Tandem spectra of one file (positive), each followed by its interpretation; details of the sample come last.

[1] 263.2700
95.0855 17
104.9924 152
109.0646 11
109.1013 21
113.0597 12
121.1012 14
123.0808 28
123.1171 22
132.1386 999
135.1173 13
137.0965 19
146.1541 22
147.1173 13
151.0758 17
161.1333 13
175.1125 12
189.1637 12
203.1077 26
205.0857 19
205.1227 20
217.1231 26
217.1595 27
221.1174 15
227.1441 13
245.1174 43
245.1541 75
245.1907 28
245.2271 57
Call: Ion formula probably C14H35N2O2+. Confidence 0.74. It comes off at 597 s.
Peak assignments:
  132.1386 = C7H18NO+

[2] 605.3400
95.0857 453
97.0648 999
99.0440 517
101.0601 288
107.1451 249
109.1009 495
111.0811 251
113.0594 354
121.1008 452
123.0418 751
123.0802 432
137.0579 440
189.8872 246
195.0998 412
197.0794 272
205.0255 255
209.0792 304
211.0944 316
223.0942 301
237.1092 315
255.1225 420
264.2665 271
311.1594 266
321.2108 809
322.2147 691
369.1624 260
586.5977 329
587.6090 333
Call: Low-mass fragments fit 121.1008 C9H13+, 111.0811 C7H11O+, 109.1009 C8H13+, 101.0601 C5H9O2+, 95.0857 C7H11+. It comes off at 588 s.

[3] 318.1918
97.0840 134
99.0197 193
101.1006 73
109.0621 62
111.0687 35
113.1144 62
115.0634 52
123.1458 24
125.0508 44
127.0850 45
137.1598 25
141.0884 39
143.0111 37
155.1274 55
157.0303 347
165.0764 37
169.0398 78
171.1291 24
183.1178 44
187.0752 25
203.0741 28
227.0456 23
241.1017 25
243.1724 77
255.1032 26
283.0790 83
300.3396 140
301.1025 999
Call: The ion is C15H28NO6+. A better scan would help confirm this. Much of the strong signal is not assigned to this ion. It comes off at 594 s.

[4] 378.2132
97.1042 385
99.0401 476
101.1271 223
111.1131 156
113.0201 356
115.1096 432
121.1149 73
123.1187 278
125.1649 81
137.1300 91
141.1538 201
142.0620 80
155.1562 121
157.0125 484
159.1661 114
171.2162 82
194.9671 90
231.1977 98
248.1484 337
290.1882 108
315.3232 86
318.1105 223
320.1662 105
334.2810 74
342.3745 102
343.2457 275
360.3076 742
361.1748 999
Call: Ion formula probably C17H32NO8+. A better scan would help confirm this. It comes off at 600 s.

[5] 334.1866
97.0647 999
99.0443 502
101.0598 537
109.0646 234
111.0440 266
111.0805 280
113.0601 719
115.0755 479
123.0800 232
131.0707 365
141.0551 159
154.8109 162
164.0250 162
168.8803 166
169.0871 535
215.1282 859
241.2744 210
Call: Ion formula probably C15H28NO7+. The call may need more than this one scan. Confidence 0.81. It comes off at 600 s.
Peak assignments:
  97.0647 = C6H9O+
  99.0443 = C5H7O2+
  101.0598 = C5H9O2+
  109.0646 = C7H9O+
  111.0440 = C6H7O2+
  111.0805 = C7H11O+
  113.0601 = C6H9O2+
  115.0755 = C6H11O2+
  123.0800 = C8H11O+
  131.0707 = C6H11O3+
  141.0551 = C7H9O3+
  169.0871 = C9H13O3+
  215.1282 = C11H19O4+

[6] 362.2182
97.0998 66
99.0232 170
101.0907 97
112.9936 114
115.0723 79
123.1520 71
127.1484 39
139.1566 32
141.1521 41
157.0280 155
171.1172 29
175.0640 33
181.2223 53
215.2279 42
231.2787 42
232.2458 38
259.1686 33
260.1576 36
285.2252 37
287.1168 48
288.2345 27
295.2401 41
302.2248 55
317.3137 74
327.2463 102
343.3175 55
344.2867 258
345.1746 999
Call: The ion is C17H32NO7+. A better scan would help confirm this. It comes off at 602 s.

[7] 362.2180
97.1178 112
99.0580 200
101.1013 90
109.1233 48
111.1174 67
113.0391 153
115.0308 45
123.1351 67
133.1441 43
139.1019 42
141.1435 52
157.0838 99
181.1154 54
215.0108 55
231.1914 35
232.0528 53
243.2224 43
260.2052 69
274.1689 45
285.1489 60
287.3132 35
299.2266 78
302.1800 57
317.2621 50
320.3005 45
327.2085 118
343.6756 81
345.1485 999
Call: The ion is C17H32NO7+. A better scan would help confirm this. It comes off at 593 s.

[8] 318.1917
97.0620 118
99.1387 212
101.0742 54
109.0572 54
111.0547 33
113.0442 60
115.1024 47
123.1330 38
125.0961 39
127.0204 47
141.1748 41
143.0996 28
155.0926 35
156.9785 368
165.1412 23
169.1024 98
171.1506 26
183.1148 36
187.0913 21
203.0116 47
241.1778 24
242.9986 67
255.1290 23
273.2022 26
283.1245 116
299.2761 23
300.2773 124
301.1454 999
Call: The ion is C15H28NO6+. A better scan would help confirm this. Much of the strong signal is not assigned to this ion. It comes off at 603 s.

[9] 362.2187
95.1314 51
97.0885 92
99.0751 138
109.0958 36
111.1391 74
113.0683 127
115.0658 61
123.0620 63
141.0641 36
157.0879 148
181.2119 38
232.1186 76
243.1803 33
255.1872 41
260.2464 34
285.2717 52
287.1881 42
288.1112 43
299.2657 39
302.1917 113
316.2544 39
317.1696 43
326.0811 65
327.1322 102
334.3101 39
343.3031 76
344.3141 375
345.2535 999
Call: Ion formula probably C17H32NO7+. A better scan would help confirm this. It comes off at 584 s.

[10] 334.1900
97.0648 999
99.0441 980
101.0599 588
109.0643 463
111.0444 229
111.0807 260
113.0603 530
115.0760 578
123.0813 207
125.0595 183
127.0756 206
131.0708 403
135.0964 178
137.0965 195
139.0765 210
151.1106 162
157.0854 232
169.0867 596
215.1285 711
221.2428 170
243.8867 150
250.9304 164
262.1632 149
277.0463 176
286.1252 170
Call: Low-mass fragments fit 169.0867 C9H13O3+, 137.0965 C9H13O+, 131.0708 C6H11O3+, 127.0756 C7H11O2+, 123.0813 C8H11O+, 115.0760 C6H11O2+, 113.0603 C6H9O2+, 111.0807 C7H11O+, 111.0444 C6H7O2+, 101.0599 C5H9O2+, 99.0441 C5H7O2+. It comes off at 591 s.

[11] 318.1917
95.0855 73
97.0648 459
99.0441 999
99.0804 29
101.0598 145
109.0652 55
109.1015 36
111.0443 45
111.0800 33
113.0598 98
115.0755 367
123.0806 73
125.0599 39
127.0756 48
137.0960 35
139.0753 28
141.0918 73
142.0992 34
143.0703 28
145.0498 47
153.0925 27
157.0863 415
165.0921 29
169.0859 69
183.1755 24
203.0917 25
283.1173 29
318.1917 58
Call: Ion C15H28NO6+, likely [M+NH4]+ of C15H24O6; structure open. Confidence 0.87. It comes off at 602 s.
Peak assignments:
  95.0855 = C7H11+
  97.0648 = C6H9O+
  99.0441 = C5H7O2+
  101.0598 = C5H9O2+
  109.0652 = C7H9O+
  111.0443 = C6H7O2+
  113.0598 = C6H9O2+
  115.0755 = C6H11O2+
  123.0806 = C8H11O+
  127.0756 = C7H11O2+
  141.0918 = C8H13O2+
  145.0498 = C6H9O4+
  157.0863 = C8H13O3+
  169.0859 = C9H13O3+
  318.1917 = precursor
Candidates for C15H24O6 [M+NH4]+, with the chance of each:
  CC=COC1C(C2COC(C)(C)O2)OC2OC(C)(C)OC21 (11%)
  something else (89%)

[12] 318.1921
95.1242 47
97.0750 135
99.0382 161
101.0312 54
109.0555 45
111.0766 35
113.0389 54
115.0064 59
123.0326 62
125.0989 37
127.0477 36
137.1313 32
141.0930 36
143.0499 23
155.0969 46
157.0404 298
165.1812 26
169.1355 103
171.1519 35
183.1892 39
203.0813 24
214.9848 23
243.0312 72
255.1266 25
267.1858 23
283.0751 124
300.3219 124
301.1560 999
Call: The ion is C15H28NO6+. A better scan would help confirm this. Much of the strong signal is not assigned to this ion. It comes off at 585 s.

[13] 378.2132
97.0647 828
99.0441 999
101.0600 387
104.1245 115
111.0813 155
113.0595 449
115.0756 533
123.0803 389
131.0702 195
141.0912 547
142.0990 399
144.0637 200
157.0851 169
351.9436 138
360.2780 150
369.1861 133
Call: Ion formula probably C17H32NO8+. A better scan would help confirm this. Confidence 0.74. It comes off at 599 s.
Peak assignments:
  97.0647 = C6H9O+
  99.0441 = C5H7O2+
  101.0600 = C5H9O2+
  111.0813 = C7H11O+
  113.0595 = C6H9O2+
  115.0756 = C6H11O2+
  123.0803 = C8H11O+
  131.0702 = C6H11O3+
  141.0912 = C8H13O2+

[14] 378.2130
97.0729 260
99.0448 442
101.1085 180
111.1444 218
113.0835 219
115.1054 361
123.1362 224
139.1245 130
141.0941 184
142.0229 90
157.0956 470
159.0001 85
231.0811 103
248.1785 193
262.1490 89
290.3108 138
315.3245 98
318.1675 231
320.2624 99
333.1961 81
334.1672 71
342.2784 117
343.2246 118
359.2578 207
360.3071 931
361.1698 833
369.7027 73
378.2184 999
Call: Low-mass fragments fit 99.0448 C5H7O2+. It comes off at 591 s.

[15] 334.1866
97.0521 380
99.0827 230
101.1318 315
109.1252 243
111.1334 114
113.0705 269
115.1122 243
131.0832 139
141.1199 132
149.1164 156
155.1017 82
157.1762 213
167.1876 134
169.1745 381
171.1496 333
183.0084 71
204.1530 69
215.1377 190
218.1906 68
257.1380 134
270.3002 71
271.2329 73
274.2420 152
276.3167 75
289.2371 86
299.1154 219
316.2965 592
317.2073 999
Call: Low-mass fragments fit 171.1496 C9H19N2O+, 115.1122 C7H15O+, 113.0705 C5H9N2O+. It comes off at 601 s.

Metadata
Sample origin: Homo sapiens
Acquired on: LTQ Velos ETD
Preparation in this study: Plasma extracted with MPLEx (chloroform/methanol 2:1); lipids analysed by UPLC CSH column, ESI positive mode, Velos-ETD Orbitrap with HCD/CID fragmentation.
Material: blood plasma
Method: LC-MS/MS lipidomics, positive mode
Dataset: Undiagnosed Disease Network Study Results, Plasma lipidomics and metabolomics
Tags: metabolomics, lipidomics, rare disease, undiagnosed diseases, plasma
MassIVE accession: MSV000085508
